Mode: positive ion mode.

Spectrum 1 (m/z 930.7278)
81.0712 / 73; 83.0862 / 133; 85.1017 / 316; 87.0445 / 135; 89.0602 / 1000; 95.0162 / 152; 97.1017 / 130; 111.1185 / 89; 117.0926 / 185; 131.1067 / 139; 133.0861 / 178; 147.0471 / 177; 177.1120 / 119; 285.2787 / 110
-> Small ions: 133.0861 C6H13O3+, 131.1067 C7H15O2+, 97.1017 C7H13+, 89.0602 C4H9O2+, 87.0445 C4H7O2+, 85.1017 C6H13+, 83.0862 C6H11+. Possible markers: 133.0861 (polyethylene glycol unit), 89.0602 (polyethylene glycol unit). No formula scored well. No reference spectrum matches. RT = 6.9 min

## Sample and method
Source given for the study: environmental samples
Mass spectrometer: Q-Exactive
Preparation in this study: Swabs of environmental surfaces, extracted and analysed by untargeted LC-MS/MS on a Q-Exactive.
Setting: human habitat
Material: environmental swab
Dataset: MS Human Habitat Group 2
